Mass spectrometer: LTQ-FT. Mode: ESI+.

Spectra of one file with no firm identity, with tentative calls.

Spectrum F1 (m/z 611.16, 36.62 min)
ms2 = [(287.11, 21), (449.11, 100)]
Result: Ion formula probably C27H31O16+.

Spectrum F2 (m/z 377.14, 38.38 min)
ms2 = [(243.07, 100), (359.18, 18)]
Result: [M+H]+ of C17H20N4O6, probably Riboflavin, Cc1cc2nc3c(=O)[nH]c(=O)nc-3n(CC(O)C(O)C(O)CO)c2cc1C. Class: Pteridines and derivatives. A better scan would help confirm this.
Ranked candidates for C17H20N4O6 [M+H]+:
- 0.73 Riboflavin, Cc1cc2nc3c(=O)[nH]c(=O)nc-3n(CC(O)C(O)C(O)CO)c2cc1C
- 0.04 Cc1ccc2c(nc3c(=O)[nH]c(=O)nc-3n2CC(O)C(O)C(O)CO)c1C
- 0.23 other

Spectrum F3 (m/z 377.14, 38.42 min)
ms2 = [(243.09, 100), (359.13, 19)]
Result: [M+H]+ of C17H20N4O6, probably Riboflavin, Cc1cc2nc3c(=O)[nH]c(=O)nc-3n(CC(O)C(O)C(O)CO)c2cc1C. Class: Pteridines and derivatives.
Ranked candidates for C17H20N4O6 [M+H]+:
- 0.78 Riboflavin, Cc1cc2nc3c(=O)[nH]c(=O)nc-3n(CC(O)C(O)C(O)CO)c2cc1C
- 0.06 Cc1ccc2c(nc3c(=O)[nH]c(=O)nc-3n2CC(O)C(O)C(O)CO)c1C
- 0.16 other
